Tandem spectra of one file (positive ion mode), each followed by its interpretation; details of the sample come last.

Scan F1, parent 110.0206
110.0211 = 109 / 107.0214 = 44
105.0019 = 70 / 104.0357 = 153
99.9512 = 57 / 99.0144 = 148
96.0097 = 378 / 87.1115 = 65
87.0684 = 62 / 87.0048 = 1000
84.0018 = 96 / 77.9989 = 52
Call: Reads as magnesium adduct ion (MgC2H4N3O+). A better scan would help confirm this. Retention 2.2 min.

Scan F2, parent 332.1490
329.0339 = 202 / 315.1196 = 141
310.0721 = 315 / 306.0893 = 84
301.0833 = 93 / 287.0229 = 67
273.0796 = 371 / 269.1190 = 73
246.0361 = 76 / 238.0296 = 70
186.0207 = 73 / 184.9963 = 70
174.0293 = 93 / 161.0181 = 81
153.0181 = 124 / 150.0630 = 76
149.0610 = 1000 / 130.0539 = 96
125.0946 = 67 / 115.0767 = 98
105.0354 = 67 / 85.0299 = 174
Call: The ion is C18H22NO5+. A better scan would help confirm this. Retention 2.7 min.

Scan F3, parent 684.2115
543.1251 = 51 / 419.1317 = 41 [C21H23O9+]
379.0975 = 35 / 378.0933 = 101
377.0891 = 621 / 363.0625 = 38
347.0462 = 102 / 316.0803 = 46 [C16H14NO6+]
315.0817 = 41 / 274.0908 = 99 [C11H16NO7+]
273.0766 = 1000 [C15H13O5+] / 250.0607 = 33
248.9088 = 41 / 233.2619 = 42
231.0538 = 41 / 179.0165 = 41
171.0248 = 70 / 153.0198 = 151
147.0438 = 38 / 145.0485 = 65 [C6H9O4+]
127.0404 = 54 / 85.0291 = 72 [C4H5O2+]
Call: Likely formula C30H34O17 ([M+NH4]+, ion C30H38NO17+). Retention 3.0 min.
Ranked candidates for C30H34O17 [M+NH4]+: 0.11 6''-O-Malonylnaringin, CC1OC(OC2C(Oc3cc(O)c4c(c3)OC(c3ccc(O)cc3)CC4=O)OC(COC(=O)CC(=O)O)C(O)C2O)C(O)C(O)C1O | 0.04 CC1OC(Oc2ccc(C3CC(=O)c4c(O)cc(OC5OC(COC(=O)CC(=O)O)C(O)C(O)C5O)cc4O3)cc2)C(O)C(O)C1O (in silico) | 0.85 other

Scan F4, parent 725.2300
579.1746 = 429 [C27H31O14+] / 561.1650 = 258 [C20H33O18+]
547.0981 = 133 / 461.1621 = 152 [C20H29O12+]
435.1537 = 124 / 417.1359 = 142 [C18H25O11+]
401.1184 = 142 / 381.1234 = 105
333.1214 = 155 / 315.0875 = 236 [C17H15O6+]
307.1017 = 189 [C12H19O9+] / 273.0755 = 1000 [C15H13O5+]
271.0834 = 103 / 255.0871 = 189 [C12H15O6+]
177.0496 = 129 / 171.0281 = 152 [C7H7O5+]
163.0751 = 112 [C10H11O2+] / 163.0599 = 99 [C6H11O5+]
153.0183 = 230 [C7H5O4+] / 145.0518 = 356
127.0393 = 307 [C6H7O3+] / 85.0288 = 182 [C4H5O2+]
Call: Tentatively Melitidin, CC1OC(OC2C(Oc3cc(O)c4c(c3)OC(c3ccc(O)cc3)CC4=O)OC(COC(=O)CC(C)(O)CC(=O)O)C(O)C2O)C(O)C(O)C1O or a related isomer (C33H40O18, [M+H]+). Retention 3.2 min.
Ranked candidates for C33H40O18 [M+H]+: 0.52 Melitidin, CC1OC(OC2C(Oc3cc(O)c4c(c3)OC(c3ccc(O)cc3)CC4=O)OC(COC(=O)CC(C)(O)CC(=O)O)C(O)C2O)C(O)C(O)C1O | 0.04 CC1OC(OC2C(Oc3cc(O)c4c(c3)OC(c3ccc(O)cc3)CC4=O)OC(CO)C(OC(=O)CC(C)(O)CC(=O)O)C2O)C(O)C(O)C1O | 0.44 other

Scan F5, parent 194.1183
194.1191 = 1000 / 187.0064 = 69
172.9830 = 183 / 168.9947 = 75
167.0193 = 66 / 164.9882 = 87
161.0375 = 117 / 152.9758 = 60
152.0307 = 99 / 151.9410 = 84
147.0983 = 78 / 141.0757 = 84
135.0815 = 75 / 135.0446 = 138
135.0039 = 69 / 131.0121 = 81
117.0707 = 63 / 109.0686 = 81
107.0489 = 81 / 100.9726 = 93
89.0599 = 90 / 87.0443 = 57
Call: Ion formula probably C11H16NO2+. Retention 3.8 min.

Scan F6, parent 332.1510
308.9235 = 45 / 298.1531 = 42
297.1419 = 37 / 294.0736 = 52
290.9223 = 39 / 273.9453 = 63
270.9427 = 55 / 259.0804 = 30
247.9193 = 37 / 243.0975 = 30
208.0837 = 31 / 199.0383 = 42 [C12H7O3+]
165.0562 = 30 / 163.0383 = 194 [C9H7O3+]
153.1253 = 102 / 150.0654 = 34
149.0596 = 1000 [C9H9O2+] / 148.0841 = 47
107.0815 = 67 / 105.0342 = 93 [C7H5O+]
93.0698 = 41 [C7H9+] / 81.0723 = 37
Call: Ion formula probably C18H22NO5+. Retention 4.4 min.

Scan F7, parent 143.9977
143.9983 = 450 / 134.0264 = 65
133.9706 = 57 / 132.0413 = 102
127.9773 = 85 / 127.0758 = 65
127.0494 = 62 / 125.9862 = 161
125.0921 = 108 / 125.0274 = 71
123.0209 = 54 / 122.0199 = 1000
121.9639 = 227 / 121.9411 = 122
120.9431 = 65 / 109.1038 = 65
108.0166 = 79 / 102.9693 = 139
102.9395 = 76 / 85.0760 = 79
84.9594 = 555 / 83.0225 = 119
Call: Ion formula probably C3H8Cl2NO+. Another ion of the same compound would help confirm this. Retention 4.6 min.

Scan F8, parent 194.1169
194.1176 = 1000 [C11H16NO2+ (precursor)] / 188.9604 = 84
170.9822 = 114 / 170.9605 = 99
170.0052 = 99 / 135.0442 = 574 [C8H7O2+]
134.9707 = 124
Call: Ion formula probably C11H16NO2+. Retention 5.0 min.

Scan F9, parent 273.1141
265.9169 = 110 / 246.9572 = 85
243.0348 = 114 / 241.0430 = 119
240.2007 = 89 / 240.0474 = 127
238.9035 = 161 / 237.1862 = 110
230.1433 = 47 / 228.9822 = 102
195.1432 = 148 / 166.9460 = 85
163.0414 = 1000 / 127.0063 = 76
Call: The ion is C16H17O4+. A better scan would help confirm this. Much of the strong signal is not assigned to this ion. Retention 6.0 min.

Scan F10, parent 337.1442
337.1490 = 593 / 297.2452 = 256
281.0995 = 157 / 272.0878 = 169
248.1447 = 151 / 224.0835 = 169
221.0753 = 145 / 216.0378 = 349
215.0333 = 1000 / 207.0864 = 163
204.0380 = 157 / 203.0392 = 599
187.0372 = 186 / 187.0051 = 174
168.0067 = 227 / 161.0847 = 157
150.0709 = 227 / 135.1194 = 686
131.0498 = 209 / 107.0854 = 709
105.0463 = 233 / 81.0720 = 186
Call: Ion formula probably C21H21O4+. A better scan would help confirm this. Retention 6.7 min.

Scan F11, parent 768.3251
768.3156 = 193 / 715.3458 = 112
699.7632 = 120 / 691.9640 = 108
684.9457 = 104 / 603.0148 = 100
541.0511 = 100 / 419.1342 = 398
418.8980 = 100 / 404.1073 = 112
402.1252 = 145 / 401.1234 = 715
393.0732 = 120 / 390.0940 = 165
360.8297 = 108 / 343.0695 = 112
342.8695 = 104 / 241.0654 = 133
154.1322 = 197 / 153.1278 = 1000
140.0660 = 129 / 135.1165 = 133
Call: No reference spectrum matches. No formula scored well. Fragments with one fitting formula: 135.1165 C10H15+. Retention 6.7 min.

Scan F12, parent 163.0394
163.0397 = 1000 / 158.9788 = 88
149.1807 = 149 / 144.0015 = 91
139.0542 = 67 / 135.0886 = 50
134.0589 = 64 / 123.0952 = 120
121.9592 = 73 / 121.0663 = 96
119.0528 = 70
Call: Ion formula probably C9H7O3+. A better scan would help confirm this. Retention 8.3 min.

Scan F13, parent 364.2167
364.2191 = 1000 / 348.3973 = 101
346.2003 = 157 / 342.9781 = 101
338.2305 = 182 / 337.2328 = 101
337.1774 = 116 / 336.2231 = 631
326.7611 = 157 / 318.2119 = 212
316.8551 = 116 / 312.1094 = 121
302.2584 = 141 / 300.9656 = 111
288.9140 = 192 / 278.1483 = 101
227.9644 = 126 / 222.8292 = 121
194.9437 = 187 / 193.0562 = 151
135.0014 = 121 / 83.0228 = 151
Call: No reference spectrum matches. No formula scored well. Precursor loses CO to 336.2231, CH2O2 to 318.2119. Fragments with one fitting formula: 83.0228 C3H3N2O+. Retention 8.8 min.

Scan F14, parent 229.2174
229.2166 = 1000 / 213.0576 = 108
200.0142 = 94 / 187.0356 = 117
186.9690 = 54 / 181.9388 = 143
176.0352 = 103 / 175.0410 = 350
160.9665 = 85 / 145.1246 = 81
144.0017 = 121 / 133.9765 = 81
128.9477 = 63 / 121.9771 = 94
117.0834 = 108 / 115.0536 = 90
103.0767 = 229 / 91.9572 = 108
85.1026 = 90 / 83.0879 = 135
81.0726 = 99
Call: Ion formula probably C14H29O2+. A better scan would help confirm this. Retention 9.0 min.

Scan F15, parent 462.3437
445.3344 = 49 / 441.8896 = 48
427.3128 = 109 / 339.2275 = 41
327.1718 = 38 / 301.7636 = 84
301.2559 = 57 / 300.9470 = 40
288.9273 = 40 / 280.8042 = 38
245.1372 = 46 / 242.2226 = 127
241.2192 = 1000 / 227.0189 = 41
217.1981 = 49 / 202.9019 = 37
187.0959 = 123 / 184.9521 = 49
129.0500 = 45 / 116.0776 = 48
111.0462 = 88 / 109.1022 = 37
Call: Ion formula probably C24H48NO7+. Much of the strong signal is not assigned to this ion. Retention 9.3 min.

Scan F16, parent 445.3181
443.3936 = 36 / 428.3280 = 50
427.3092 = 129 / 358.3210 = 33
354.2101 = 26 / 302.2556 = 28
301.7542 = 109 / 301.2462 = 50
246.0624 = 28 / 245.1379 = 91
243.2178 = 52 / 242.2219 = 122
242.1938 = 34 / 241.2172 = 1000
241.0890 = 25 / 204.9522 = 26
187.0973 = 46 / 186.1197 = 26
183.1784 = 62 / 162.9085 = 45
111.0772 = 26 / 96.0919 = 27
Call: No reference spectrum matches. Formula candidates: C25H41N4O3+ (score 0.44, explains 61%). Precursor loses H2O to 427.3092. Retention 9.3 min.

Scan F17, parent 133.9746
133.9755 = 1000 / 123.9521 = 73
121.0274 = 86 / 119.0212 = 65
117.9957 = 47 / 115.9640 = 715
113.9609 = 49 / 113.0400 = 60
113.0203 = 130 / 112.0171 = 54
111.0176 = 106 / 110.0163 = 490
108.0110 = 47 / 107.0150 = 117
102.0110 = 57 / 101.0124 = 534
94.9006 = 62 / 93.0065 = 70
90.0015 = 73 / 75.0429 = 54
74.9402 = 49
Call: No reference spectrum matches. No formula scored well. Precursor loses H2O to 115.9640. Retention 10.0 min.

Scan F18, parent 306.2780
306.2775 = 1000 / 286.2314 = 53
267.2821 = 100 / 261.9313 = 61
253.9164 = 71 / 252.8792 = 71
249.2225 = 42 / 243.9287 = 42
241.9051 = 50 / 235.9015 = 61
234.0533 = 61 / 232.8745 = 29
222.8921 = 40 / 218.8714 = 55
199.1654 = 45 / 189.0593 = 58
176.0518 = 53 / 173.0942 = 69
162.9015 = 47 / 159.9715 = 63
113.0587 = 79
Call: Ion formula probably C18H37NNaO+. Another ion of the same compound would help confirm this. Retention 10.3 min.

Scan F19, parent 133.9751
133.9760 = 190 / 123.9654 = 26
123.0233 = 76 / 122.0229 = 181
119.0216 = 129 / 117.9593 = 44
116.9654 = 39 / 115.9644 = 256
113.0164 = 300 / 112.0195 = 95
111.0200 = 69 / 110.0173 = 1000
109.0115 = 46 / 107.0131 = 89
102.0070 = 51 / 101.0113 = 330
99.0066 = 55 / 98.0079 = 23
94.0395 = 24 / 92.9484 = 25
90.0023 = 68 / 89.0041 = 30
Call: Reads as inorganic or metal-containing ion. A better scan would help confirm this. Retention 11.8 min.

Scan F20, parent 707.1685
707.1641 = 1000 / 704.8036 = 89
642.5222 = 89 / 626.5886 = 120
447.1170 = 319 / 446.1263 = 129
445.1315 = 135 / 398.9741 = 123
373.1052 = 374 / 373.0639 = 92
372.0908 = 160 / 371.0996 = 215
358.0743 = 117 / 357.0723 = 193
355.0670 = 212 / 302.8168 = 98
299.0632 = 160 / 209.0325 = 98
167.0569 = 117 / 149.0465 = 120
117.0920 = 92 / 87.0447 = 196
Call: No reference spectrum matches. No formula scored well. Fragments with one fitting formula: 117.0920 C6H13O2+, 87.0447 C4H7O2+. Retention 11.9 min.

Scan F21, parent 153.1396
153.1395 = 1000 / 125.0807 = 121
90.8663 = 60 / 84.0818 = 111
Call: Ion formula probably C9H17N2+. A better scan would help confirm this. Retention 12.7 min.

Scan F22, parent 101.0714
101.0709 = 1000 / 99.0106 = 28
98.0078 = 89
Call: Ion formula probably C4H9N2O+. Retention 13.8 min.

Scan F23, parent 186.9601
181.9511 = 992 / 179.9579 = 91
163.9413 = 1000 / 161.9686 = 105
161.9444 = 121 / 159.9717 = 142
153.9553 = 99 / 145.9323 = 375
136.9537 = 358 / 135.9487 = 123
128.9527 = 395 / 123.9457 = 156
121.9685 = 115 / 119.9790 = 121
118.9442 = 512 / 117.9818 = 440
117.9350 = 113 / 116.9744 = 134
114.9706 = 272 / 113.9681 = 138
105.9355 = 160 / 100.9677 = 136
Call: Reads as inorganic or metal-containing ion. Retention 15.0 min.

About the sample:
Source: Citrus sinensis
MS platform: maXis 4G
Preparation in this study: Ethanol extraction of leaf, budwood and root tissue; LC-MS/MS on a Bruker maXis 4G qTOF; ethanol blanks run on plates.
Health: Sick
Material: Budwood
Genotype: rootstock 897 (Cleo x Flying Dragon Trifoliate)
Extract: ethanol
Strain: Ruby Red scion
Disease rating: 4
Setting: orchard grove
Dataset: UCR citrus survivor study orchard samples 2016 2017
